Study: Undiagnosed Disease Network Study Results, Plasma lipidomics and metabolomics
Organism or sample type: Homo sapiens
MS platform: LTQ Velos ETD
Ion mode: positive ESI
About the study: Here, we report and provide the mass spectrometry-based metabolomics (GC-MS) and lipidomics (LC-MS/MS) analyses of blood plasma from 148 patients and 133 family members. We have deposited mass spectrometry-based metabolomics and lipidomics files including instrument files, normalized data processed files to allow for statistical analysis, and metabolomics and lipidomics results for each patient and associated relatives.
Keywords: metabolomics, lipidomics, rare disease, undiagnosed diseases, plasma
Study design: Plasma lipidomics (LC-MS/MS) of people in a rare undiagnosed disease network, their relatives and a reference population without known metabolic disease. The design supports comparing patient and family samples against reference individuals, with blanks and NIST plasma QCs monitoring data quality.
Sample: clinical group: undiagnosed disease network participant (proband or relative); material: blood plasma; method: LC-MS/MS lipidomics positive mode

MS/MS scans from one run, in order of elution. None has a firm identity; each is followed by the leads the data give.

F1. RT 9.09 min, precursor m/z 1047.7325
[(104.1068 | 4445)[C5H14NO+]  (124.9998 | 204)  (184.0733 | 7670)[C5H15NO4P+]  (258.1102 | 267)  (506.3602 | 1610)[C26H53NO6P+]  (524.3711 | 9999)]
-> The ion is C52H109N2O14P2+. Class: Glycerophospholipids.

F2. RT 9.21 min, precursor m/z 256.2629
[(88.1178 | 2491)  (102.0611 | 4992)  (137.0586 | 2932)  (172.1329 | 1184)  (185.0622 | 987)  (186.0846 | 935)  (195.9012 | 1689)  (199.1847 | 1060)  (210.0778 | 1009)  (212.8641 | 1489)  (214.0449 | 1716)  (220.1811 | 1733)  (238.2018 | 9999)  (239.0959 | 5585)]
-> Ion formula probably C16H34NO+. Much of the strong signal is not assigned to this ion.

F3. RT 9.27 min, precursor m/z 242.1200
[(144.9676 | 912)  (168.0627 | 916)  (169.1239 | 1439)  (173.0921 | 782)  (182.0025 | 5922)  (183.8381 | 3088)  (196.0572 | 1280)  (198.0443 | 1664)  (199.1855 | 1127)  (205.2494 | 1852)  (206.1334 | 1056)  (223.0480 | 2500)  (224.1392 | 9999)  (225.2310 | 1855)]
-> Ion formula probably C12H20NO2S+. A better scan would help confirm this. Much of the strong signal is not assigned to this ion.

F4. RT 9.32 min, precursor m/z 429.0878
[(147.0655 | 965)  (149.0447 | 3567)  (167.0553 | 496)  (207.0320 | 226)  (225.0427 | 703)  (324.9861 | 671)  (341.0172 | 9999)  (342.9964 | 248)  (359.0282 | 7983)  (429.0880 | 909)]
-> Reads as siloxane background ion.

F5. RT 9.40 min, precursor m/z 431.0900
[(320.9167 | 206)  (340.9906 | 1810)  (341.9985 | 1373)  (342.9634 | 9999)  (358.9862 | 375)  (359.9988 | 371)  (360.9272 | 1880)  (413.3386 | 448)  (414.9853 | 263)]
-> Reads as inorganic or metal-containing ion. A better scan would help confirm this.

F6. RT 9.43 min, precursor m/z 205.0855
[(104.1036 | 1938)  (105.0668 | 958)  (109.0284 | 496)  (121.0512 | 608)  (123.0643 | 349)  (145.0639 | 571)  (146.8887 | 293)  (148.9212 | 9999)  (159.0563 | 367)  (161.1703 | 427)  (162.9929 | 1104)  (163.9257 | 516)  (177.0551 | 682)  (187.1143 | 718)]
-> Ion formula probably C12H13O3+. A better scan would help confirm this. Much of the strong signal is not assigned to this ion.

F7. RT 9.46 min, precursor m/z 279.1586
[(95.0852 | 416)[C7H11+]  (109.1010 | 244)  (123.1171 | 252)  (137.1320 | 235)  (149.0232 | 9999)[C8H5O3+]  (211.9148 | 221)  (229.9235 | 1623)  (239.9015 | 262)  (239.9218 | 633)  (249.9031 | 233)]
-> C16H23O4+; most likely C16H22O4 as [M+H]+. No structure assigned. Class: Benzene and substituted derivatives. A better scan would help confirm this.
Ranked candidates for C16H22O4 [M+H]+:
  Dibutyl phthalate, CCCCOC(=O)c1ccccc1C(=O)OCCCC 0.27
  Diisobutyl phthalate, CC(C)COC(=O)c1ccccc1C(=O)OCC(C)C 0.07
  Octyl hydrogen phthalate, CCCCCCCCOC(=O)c1ccccc1C(=O)O 0.06
  something else 0.60

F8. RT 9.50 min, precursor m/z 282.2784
[(95.0853 | 725)[C7H11+]  (97.1009 | 1185)[C7H13+]  (109.1010 | 660)[C8H13+]  (111.1167 | 968)[C8H15+]  (114.0912 | 980)[C6H12NO+]  (121.1011 | 601)[C9H13+]  (128.1069 | 829)[C7H14NO+]  (135.1168 | 1090)[C10H15+]  (142.1226 | 593)[C8H16NO+]  (149.1325 | 872)[C11H17+]  (163.1481 | 641)  (247.2420 | 3327)[C18H31+ (loss of H2O + NH3)]  (265.2525 | 3010)[C18H33O+ (loss of NH3)]  (282.2790 | 9999)[C18H36NO+ (precursor)]]
-> A weak lead: FA 18:1 amide, C18H35NO, [M+H]+.

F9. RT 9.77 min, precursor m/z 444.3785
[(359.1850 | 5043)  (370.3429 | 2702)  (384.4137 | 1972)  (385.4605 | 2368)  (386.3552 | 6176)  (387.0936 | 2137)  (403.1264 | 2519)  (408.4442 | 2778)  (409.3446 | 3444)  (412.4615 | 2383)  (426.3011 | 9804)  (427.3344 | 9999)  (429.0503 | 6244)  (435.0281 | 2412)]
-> Reads as siloxane background ion. A better scan would help confirm this.

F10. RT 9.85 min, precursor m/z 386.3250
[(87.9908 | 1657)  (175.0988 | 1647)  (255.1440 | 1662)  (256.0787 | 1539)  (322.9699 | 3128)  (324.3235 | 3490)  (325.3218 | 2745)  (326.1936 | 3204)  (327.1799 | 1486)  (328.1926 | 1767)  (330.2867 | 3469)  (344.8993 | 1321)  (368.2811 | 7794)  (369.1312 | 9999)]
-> Ion formula probably C22H44NO4+. A better scan would help confirm this. Much of the strong signal is not assigned to this ion.

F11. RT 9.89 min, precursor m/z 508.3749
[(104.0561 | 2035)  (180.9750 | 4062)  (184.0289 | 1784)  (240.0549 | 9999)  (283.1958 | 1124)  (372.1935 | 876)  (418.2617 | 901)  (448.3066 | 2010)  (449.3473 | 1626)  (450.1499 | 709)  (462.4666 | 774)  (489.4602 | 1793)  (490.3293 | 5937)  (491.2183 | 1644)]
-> Ion formula probably C26H55NO6P+.

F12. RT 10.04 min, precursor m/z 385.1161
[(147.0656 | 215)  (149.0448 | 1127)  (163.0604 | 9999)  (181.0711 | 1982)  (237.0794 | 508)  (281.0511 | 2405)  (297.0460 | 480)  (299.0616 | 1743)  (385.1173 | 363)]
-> By mass alone: 163.0604 C6H11O5+, 149.0448 C5H9O5+. Often a marker: 163.0604 (hexose oxonium); isomers are possible. No confident formula. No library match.

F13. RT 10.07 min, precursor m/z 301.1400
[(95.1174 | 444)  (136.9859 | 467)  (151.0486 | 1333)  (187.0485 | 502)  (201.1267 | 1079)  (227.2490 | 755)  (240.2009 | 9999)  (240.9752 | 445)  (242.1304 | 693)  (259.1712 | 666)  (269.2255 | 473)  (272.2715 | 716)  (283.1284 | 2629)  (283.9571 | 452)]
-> Ion formula probably C16H22NaO4+. A better scan would help confirm this. Much of the strong signal is not assigned to this ion.

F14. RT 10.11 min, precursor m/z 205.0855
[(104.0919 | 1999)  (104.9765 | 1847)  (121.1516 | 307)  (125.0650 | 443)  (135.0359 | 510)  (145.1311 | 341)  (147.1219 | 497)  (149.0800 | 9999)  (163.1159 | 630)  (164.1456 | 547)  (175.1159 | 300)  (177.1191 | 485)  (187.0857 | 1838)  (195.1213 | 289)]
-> Ion formula probably C12H13O3+. A better scan would help confirm this. Much of the strong signal is not assigned to this ion.

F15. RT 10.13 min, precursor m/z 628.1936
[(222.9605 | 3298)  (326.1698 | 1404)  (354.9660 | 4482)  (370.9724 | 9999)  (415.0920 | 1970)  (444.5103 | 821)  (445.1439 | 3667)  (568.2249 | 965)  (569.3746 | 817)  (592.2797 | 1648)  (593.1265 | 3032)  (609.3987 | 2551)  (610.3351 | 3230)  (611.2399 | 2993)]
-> Reads as siloxane background ion. A better scan would help confirm this.

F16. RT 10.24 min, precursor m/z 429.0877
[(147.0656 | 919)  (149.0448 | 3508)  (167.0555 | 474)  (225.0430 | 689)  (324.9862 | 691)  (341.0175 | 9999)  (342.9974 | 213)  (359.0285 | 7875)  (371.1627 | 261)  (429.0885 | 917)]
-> Reads as siloxane background ion.

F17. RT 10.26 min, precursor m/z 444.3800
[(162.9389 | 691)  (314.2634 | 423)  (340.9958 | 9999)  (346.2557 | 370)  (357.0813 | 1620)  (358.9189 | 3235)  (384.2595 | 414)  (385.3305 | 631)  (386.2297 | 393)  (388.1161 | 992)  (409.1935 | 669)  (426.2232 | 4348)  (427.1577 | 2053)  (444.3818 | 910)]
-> Reads as siloxane background ion. A better scan would help confirm this.

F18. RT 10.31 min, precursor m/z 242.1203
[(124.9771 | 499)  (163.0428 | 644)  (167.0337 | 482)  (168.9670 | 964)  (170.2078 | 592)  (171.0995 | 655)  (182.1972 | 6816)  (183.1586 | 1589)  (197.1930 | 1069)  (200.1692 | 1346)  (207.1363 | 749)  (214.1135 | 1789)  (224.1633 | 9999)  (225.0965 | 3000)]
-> Ion formula probably C12H20NO2S+. A better scan would help confirm this. Much of the strong signal is not assigned to this ion.

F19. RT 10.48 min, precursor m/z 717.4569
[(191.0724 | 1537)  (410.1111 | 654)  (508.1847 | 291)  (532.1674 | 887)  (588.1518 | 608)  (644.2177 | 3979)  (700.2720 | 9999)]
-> Ion formula probably C42H61N4O6+. A better scan would help confirm this. Much of the strong signal is not assigned to this ion.

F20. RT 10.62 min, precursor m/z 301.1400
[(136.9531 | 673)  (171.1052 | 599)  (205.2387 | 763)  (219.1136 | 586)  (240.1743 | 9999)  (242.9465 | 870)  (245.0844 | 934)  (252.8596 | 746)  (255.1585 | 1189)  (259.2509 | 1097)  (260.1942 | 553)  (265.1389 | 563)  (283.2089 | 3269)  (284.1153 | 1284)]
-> Ion formula probably C16H22NaO4+. A better scan would help confirm this. Much of the strong signal is not assigned to this ion.

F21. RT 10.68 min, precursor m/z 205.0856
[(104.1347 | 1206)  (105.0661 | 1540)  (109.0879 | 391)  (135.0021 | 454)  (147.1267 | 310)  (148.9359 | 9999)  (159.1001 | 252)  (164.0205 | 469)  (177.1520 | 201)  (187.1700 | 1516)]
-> Ion formula probably C12H13O3+. A better scan would help confirm this. Much of the strong signal is not assigned to this ion.

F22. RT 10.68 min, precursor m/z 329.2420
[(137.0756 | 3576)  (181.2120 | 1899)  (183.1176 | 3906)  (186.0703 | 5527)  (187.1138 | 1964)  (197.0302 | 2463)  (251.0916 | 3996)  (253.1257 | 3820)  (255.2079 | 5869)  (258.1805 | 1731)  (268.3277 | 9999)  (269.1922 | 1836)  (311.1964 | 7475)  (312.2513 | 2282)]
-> No confident formula. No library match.

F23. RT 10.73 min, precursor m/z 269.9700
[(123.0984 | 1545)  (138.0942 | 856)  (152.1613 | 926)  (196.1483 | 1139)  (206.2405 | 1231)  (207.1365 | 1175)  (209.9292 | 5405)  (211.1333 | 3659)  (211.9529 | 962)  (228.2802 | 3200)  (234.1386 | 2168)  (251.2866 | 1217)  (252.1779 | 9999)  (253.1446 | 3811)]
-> Reads as inorganic or metal-containing ion. A better scan would help confirm this.

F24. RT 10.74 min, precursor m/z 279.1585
[(95.0854 | 370)  (109.1013 | 325)  (123.1162 | 307)  (149.0233 | 9999)[C8H5O3+]  (211.9025 | 201)  (229.9233 | 803)  (239.9018 | 205)  (239.9232 | 213)  (261.2242 | 232)  (279.1545 | 241)]
-> [M+H]+ of C16H22O4; a weak lead is Dibutyl phthalate, CCCCOC(=O)c1ccccc1C(=O)OCCCC or something close to it. Class: Benzene and substituted derivatives.
Ranked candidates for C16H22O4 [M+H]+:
  Dibutyl phthalate, CCCCOC(=O)c1ccccc1C(=O)OCCCC 0.51
  Diisobutyl phthalate, CC(C)COC(=O)c1ccccc1C(=O)OCC(C)C 0.07
  MEHP, CCCCC(CC)COC(=O)c1ccccc1C(=O)O 0.05
  something else 0.37

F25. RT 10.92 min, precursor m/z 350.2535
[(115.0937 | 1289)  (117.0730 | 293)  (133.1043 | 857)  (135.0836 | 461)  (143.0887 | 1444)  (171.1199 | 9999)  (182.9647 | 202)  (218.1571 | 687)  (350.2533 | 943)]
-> Formula candidates: C18H40NOS2+ (score 0.14, explains 78%). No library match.

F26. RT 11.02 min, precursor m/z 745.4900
[(203.1528 | 851)  (219.0632 | 9999)[C10H9N3O3+•]  (559.5698 | 349)  (575.3730 | 475)[C37H51O5+]  (615.4756 | 337)  (660.2346 | 774)  (661.2761 | 466)  (671.3335 | 321)  (672.3595 | 771)  (685.3250 | 545)  (687.3799 | 293)  (725.9540 | 428)  (727.5181 | 1594)  (728.3383 | 2179)]
-> Ion formula probably C44H65N4O6+. Another ion of the same compound would help confirm this.

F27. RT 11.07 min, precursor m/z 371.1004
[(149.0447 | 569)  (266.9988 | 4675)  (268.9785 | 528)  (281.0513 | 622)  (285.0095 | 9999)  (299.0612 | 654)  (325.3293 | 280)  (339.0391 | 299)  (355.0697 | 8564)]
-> Reads as siloxane background ion. A better scan would help confirm this.

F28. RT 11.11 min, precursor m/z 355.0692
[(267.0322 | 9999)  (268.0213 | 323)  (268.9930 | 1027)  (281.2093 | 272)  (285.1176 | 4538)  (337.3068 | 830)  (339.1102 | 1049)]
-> Reads as siloxane background ion. A better scan would help confirm this.

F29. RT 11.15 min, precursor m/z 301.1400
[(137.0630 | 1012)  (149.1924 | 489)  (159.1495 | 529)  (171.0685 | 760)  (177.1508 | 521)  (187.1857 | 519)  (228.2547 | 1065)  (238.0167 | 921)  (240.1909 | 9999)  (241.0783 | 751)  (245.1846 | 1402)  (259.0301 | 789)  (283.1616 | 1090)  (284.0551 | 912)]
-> Ion formula probably C16H22NaO4+. A better scan would help confirm this. Much of the strong signal is not assigned to this ion.
